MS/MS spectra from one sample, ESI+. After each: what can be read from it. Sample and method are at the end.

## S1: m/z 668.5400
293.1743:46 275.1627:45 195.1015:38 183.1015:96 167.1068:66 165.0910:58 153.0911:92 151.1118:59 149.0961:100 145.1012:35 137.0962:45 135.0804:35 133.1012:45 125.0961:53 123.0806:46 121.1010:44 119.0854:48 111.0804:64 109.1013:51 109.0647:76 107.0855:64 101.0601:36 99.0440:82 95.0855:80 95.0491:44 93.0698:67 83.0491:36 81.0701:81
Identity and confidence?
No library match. No formula scored well. Low-mass fragments fit 145.1012 C11H13+, 119.0854 C9H11+, 109.1013 C8H13+, 107.0855 C8H11+, 101.0601 C5H9O2+, 95.0855 C7H11+, 93.0698 C7H9+, 81.0701 C6H9+. RT = 406 s

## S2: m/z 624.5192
295.1894:35[C17H27O4+] 277.1794:30[C17H25O3+] 195.1015:100[C11H15O3+] 183.1016:47[C10H15O3+] 167.1068:73[C10H15O2+] 165.0912:22[C10H13O2+] 155.1066:17[C9H15O2+] 153.0909:27[C9H13O2+] 151.1118:87[C10H15O+] 149.0961:44 145.1011:27[C11H13+] 139.1117:19[C9H15O+] 139.0753:20[C8H11O2+] 137.0960:40[C9H13O+] 135.1169:20 135.0803:20 133.1012:36 125.0960:36 123.0801:21 121.1011:35 119.0857:30[C9H11+] 111.0805:26[C7H11O+] 109.1012:29[C8H13+] 109.0647:21[C7H9O+] 107.0855:35[C8H11+] 95.0855:40[C7H11+] 93.0698:31[C7H9+] 81.0700:44[C6H9+]
Annotation?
Tentative composition C37H70NO6+. Confidence 0.60. RT = 410 s

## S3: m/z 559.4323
559.4357:30[precursor] 276.1649:4 275.1614:100[C15H24NaO3+] 261.1459:12[C14H22NaO3+]
Which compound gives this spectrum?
Tentative composition C33H60NaO5+. Confidence 0.77. RT = 398 s

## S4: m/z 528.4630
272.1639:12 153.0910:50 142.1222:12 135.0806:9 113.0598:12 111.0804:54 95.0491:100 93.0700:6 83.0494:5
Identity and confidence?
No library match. Formula candidates: C31H62NO5+, score 0.78. Under C31H62NO5+: fragment formulas: 153.0910 C9H13O2+, 113.0598 C6H9O2+, 111.0804 C7H11O+, 95.0491 C6H7O+, 93.0700 C7H9+, 83.0494 C5H7O+. RT = 405 s

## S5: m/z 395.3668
395.3674:100[precursor] 173.1328:24[C13H17+] 161.1326:14[C12H17+] 159.1168:62[C12H15+] 157.1011:14[C12H13+] 149.1327:11[C11H17+] 147.1167:38[C11H15+] 145.1011:61[C11H13+] 135.1168:11 133.1011:43 131.0854:19[C10H11+] 123.1168:13[C9H15+] 121.1010:13 119.0855:12[C9H11+] 111.1168:14[C8H15+] 109.1011:23[C8H13+] 107.0855:20[C8H11+] 105.0699:22[C8H9+] 97.1012:18[C7H13+] 95.0855:36[C7H11+] 93.0698:13[C7H9+] 85.1013:18[C6H13+] 83.0857:22[C6H11+] 81.0700:60[C6H9+] 71.0858:25[C5H11+] 69.0702:26[C5H9+] 67.0545:12[C5H7+] 57.0703:24[C4H9+]
Annotation?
Ion C29H47+, likely [M+H-2H2O]+ of C29H50O2; structure open. Likely class: Steroids and steroid derivatives. Confidence 0.86. RT = 398 s

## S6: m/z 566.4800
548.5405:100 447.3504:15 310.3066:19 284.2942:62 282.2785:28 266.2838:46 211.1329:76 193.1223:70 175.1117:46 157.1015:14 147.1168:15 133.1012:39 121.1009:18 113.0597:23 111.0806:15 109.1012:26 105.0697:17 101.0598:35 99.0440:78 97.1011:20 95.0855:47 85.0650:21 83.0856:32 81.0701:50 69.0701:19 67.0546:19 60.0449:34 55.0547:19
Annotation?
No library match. No formula scored well. Low-mass fragments fit 157.1015 C12H13+, 147.1168 C11H15+, 109.1012 C8H13+, 105.0697 C8H9+, 97.1011 C7H13+, 95.0855 C7H11+, 83.0856 C6H11+, 81.0701 C6H9+, 69.0701 C5H9+, 67.0546 C5H7+, 60.0449 C2H6NO+, 55.0547 C4H7+. RT = 397 s

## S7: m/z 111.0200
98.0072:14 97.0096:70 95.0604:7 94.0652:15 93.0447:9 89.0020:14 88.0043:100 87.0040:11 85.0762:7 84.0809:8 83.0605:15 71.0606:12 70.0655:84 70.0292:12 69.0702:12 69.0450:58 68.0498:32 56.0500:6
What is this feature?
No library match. No formula scored well. RT = 398 s

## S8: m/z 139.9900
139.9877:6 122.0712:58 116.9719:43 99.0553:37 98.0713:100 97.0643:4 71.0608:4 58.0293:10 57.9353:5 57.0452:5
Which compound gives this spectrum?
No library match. No formula scored well. RT = 410 s

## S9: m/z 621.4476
621.4520:100[precursor] 291.1584:9 211.0940:9[C9H16NaO4+] 209.0781:19[C9H14NaO4+] 183.1012:9[C10H15O3+] 167.1071:7[C10H15O2+] 165.1271:7[C11H17O+] 163.1115:7[C11H15O+] 159.1170:7[C12H15+] 151.1116:9[C10H15O+] 149.0962:11 145.1013:7[C11H13+] 137.0963:8[C9H13O+] 135.1169:8 123.0805:8 119.0855:7[C9H11+] 109.1015:13[C8H13+] 109.0647:7[C7H9O+] 107.0854:12[C8H11+] 105.0697:7[C8H9+] 99.0440:14[C5H7O2+] 97.1012:7[C7H13+] 95.0856:13[C7H11+] 93.0699:10[C7H9+] 81.0700:14[C6H9+] 69.0702:7[C5H9+] 69.0338:7[C4H5O+] 57.0704:7[C4H9+]
What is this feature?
Ion C38H62NaO5+, likely [M+Na]+ of C38H62O5; structure open. This ion alone may not settle the call. Confidence 0.70. RT = 403 s

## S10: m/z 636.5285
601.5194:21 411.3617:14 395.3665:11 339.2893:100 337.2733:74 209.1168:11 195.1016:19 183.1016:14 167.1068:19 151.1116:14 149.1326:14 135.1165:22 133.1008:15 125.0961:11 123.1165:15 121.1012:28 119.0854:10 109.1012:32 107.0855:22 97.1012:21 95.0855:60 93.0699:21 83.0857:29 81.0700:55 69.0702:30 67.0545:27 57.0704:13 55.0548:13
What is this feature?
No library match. No formula scored well. Low-mass fragments fit 149.1326 C11H17+, 123.1165 C9H15+, 119.0854 C9H11+, 109.1012 C8H13+, 107.0855 C8H11+, 97.1012 C7H13+, 95.0855 C7H11+, 93.0699 C7H9+, 83.0857 C6H11+, 81.0700 C6H9+, 69.0702 C5H9+, 67.0545 C5H7+, 57.0704 C4H9+, 55.0548 C4H7+. RT = 406 s

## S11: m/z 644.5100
609.4702:10[C36H65O7+ (loss of H2O + NH3)] 483.3678:38[C28H51O6+] 440.3827:6 439.3779:44[C27H51O4+] 389.2299:6 371.2429:58[C20H35O6+] 361.1978:15 333.1669:6 313.2723:7[C19H37O3+] 227.1279:100[C12H19O4+] 189.1121:33[C9H17O4+] 171.1021:7[C9H15O3+] 127.1117:26[C8H15O+] 125.0961:40 111.0803:7[C7H11O+] 109.1012:20[C8H13+] 107.0856:10[C8H11+] 97.1012:35[C7H13+] 95.0855:16[C7H11+] 93.0698:7[C7H9+] 85.1012:10[C6H13+] 83.0856:15[C6H11+] 81.0701:19[C6H9+] 71.0858:17[C5H11+] 69.0701:8[C5H9+] 67.0546:13[C5H7+] 57.0704:51[C4H9+] 55.0547:7[C4H7+]
What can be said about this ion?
Ion C36H70NO8+, likely [M+NH4]+ of C36H66O8; structure open. Likely class: Glycerolipids. Confidence 1.00. RT = 396 s

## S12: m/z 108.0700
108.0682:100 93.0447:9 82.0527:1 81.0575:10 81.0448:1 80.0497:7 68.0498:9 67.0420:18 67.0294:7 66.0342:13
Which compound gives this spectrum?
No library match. No formula scored well. Low-mass fragments fit 93.0447 C5H5N2+, 81.0448 C4H5N2+, 80.0497 C5H6N+, 68.0498 C4H6N+, 67.0294 C3H3N2+, 66.0342 C4H4N+. RT = 399 s

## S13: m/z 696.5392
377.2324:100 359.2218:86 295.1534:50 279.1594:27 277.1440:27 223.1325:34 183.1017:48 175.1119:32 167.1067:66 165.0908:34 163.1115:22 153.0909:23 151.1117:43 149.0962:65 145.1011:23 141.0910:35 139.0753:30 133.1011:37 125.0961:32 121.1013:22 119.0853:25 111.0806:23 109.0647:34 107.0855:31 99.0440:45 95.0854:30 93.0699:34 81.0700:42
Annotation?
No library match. Formula candidates: C40H74NO8+, score 0.57. Top candidate: [M+H]+ of C40H73NO8. Under C40H74NO8+: assigned ions: 377.2324 C22H33O5+, 359.2218 C22H31O4+, 295.1534 C16H23O5+, 279.1594 C16H23O4+, 277.1440 C16H21O4+, 223.1325 C13H19O3+, 183.1017 C10H15O3+, 175.1119 C12H15O+, 167.1067 C10H15O2+, 165.0908 C10H13O2+, 163.1115 C11H15O+, 153.0909 C9H13O2+, 151.1117 C10H15O+, 145.1011 C11H13+, 141.0910 C8H13O2+, 139.0753 C8H11O2+, 119.0853 C9H11+, 111.0806 C7H11O+, 109.0647 C7H9O+, 107.0855 C8H11+, 99.0440 C5H7O2+, 95.0854 C7H11+, 93.0699 C7H9+, 81.0700 C6H9+. RT = 404 s

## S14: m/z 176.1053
176.1057:64[precursor] 161.0826:8 135.0791:100 134.0712:50 120.0555:6 108.0684:7 95.0605:19 94.0526:16 93.0448:7 82.0527:34 68.0498:4[C4H6N+]
What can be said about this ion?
Tentative composition C9H15NNaO+. This ion alone may not settle the call. Confidence 0.56. RT = 402 s

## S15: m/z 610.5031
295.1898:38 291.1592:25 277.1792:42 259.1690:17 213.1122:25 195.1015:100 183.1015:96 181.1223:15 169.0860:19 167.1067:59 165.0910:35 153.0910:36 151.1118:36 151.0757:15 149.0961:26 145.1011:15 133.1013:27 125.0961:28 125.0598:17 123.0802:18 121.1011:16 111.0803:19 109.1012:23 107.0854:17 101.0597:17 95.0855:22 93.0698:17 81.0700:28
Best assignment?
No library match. Formula candidates: C36H68NO6+, score 0.66. Under C36H68NO6+: main product ions: 295.1898 C17H27O4+, 291.1592 C17H23O4+, 277.1792 C17H25O3+, 259.1690 C17H23O2+, 213.1122 C11H17O4+, 195.1015 C11H15O3+, 183.1015 C10H15O3+, 181.1223 C11H17O2+, 169.0860 C9H13O3+, 167.1067 C10H15O2+, 165.0910 C10H13O2+, 153.0910 C9H13O2+, 151.1118 C10H15O+, 151.0757 C9H11O2+, 145.1011 C11H13+, 125.0598 C7H9O2+, 111.0803 C7H11O+, 109.1012 C8H13+, 107.0854 C8H11+, 101.0597 C5H9O2+, 95.0855 C7H11+, 93.0698 C7H9+, 81.0700 C6H9+. RT = 402 s

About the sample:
Species: Homo sapiens
MS platform: Q Exactive
This injection: clinical group: healthy; extract: ethanol-water (9:1); material: feces; method: C18 positive ESI, Q Exactive
Project: Amerindians UrbanizationGradient
